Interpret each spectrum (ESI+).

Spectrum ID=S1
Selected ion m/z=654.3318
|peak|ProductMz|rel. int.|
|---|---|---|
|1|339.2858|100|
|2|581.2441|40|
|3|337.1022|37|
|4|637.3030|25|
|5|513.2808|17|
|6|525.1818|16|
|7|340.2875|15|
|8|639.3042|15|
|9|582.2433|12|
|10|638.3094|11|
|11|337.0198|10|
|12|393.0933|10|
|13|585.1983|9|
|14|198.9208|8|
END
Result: Best ion formula, uncertain: C33H54NO8P2+. The call may need more than this one scan. RT 482 s.

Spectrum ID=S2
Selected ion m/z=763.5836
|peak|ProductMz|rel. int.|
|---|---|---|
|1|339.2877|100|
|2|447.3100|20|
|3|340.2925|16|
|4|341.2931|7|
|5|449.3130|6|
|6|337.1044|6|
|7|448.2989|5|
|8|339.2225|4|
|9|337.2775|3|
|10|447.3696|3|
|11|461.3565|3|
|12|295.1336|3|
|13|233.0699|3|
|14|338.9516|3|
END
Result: Best ion formula, uncertain: C42H84O9P+. RT 483 s.

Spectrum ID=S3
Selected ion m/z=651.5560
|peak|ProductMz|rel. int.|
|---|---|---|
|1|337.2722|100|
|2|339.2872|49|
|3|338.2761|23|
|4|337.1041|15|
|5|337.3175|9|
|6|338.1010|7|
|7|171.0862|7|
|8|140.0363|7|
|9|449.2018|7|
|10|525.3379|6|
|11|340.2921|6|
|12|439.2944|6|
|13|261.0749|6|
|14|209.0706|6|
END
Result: Ion formula C38H76NaO6+; adduct and structure open. This scan alone may not settle the call. RT 487 s.

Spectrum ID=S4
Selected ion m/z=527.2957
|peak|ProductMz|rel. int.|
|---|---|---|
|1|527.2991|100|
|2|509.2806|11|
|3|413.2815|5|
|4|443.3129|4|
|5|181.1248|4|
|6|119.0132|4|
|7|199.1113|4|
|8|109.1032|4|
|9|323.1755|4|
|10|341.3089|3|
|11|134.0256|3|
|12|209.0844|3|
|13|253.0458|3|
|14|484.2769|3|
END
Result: Unknown. RT 496 s.

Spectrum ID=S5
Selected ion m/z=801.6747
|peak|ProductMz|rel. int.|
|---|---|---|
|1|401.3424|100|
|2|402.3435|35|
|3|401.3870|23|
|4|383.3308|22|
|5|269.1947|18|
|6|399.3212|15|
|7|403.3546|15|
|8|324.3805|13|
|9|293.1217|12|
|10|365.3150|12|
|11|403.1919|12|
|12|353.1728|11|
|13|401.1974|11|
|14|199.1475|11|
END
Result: Best ion formula, uncertain: C54H89O4+. RT 526 s.

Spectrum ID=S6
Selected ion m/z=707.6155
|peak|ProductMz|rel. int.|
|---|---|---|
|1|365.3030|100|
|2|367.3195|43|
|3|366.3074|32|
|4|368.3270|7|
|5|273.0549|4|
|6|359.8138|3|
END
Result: Best ion formula, uncertain: C42H84NaO6+. RT 529 s.

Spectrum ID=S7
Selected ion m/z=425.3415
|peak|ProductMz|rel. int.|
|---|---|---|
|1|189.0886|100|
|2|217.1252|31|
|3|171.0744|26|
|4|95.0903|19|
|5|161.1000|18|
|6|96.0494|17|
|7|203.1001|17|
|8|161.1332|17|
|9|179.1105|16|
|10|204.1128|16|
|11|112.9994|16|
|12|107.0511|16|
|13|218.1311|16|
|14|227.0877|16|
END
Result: Best ion formula, uncertain: C29H45O2+. Much of the strong signal is not assigned to this ion. RT 557 s.

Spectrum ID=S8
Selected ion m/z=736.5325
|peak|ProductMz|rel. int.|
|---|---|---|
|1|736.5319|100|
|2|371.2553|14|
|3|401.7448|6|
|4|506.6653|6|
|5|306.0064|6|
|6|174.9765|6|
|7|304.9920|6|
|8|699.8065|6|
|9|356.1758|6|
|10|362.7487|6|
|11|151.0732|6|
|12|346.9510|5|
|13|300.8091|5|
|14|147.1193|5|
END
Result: Best ion formula, uncertain: C40H75NNaO9+. Another ion of the same compound would help confirm this. RT 562 s.

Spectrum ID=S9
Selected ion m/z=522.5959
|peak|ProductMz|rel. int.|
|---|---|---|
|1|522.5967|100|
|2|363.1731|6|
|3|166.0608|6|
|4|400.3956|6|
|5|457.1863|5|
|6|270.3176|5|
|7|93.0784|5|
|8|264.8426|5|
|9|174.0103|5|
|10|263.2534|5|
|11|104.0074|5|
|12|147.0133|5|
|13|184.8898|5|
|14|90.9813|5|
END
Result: Best ion formula, uncertain: C36H76N+. RT 627 s.

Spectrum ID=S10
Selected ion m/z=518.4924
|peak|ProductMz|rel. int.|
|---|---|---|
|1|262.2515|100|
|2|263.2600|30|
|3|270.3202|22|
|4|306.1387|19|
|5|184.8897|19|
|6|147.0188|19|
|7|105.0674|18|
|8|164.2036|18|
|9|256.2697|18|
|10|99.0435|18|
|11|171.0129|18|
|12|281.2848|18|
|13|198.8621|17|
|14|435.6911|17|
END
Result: Best ion formula, uncertain: C34H64NO2+. Much of the strong signal is not assigned to this ion. RT 633 s.

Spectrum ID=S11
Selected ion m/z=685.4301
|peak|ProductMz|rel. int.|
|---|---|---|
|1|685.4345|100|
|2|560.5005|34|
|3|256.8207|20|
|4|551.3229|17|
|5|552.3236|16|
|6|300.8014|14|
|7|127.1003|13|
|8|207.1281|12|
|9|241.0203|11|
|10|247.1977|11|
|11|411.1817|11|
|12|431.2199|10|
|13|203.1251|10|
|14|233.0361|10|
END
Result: Best ion formula, uncertain: C42H63NaO4P+. Another ion of the same compound would help confirm this. RT 664 s.

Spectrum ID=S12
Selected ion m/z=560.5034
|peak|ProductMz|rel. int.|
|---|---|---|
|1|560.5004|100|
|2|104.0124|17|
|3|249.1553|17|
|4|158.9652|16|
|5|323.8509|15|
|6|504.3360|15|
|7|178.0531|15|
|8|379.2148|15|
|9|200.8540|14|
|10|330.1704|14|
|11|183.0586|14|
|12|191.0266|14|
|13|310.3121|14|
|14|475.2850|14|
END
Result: Ion formula C34H67NNaO3+; adduct and structure open. Another ion of the same compound would help confirm this. Much of the strong signal is not assigned to this ion. RT 665 s.

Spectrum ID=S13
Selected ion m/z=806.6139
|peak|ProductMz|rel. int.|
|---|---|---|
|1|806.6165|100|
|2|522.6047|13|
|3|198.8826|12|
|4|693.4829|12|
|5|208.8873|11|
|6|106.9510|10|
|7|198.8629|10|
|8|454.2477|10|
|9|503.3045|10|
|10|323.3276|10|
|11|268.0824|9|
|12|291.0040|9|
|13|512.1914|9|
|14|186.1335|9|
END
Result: Best ion formula, uncertain: C45H85NNaO9+. Another ion of the same compound would help confirm this. RT 678 s.

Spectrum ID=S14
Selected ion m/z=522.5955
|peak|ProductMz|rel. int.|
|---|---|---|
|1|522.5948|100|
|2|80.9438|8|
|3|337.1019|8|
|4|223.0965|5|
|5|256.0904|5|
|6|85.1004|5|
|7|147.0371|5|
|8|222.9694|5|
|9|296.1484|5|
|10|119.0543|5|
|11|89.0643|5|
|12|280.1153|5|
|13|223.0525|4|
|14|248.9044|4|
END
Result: Best ion formula, uncertain: C36H76N+. This scan alone may not settle the call. RT 700 s.

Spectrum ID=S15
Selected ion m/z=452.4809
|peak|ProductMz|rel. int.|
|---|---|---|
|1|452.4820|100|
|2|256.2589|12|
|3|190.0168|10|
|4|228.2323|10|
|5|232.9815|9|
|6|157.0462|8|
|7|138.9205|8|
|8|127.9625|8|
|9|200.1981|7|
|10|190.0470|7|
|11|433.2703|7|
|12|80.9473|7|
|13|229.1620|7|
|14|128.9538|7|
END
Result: Best ion formula, uncertain: C30H62NO+. This scan alone may not settle the call. RT 715 s.

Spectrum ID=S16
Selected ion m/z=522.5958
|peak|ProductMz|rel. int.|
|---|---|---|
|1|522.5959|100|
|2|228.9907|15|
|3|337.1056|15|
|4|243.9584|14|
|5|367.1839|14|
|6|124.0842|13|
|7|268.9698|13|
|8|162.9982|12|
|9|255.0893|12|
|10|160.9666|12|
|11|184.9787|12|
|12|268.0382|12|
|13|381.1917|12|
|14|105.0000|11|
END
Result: Best ion formula, uncertain: C36H76N+. This scan alone may not settle the call. Much of the strong signal is not assigned to this ion. RT 732 s.

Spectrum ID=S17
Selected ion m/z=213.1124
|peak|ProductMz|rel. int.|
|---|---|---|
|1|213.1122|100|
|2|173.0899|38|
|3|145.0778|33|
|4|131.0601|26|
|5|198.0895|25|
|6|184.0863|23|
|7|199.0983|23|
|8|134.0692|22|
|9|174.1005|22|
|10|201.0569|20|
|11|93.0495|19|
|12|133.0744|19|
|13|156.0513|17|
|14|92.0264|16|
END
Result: Low-mass fragments fit 131.0601 C8H7N2+. RT 782 s.

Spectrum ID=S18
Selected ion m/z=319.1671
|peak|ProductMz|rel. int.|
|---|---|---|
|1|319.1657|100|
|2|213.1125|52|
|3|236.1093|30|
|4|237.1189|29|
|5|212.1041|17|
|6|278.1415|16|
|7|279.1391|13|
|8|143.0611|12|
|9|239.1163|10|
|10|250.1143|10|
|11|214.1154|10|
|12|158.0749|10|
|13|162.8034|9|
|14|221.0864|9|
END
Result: Tentative formulas, best first: C14H27N2O4S+ (score 0.29, explains 75%). RT 783 s.

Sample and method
Organism: Porites
MS platform: maXis
Study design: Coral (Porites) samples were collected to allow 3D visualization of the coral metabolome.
Sample: material: coral tissue
Study: 3D Coral Metabolomics
MassIVE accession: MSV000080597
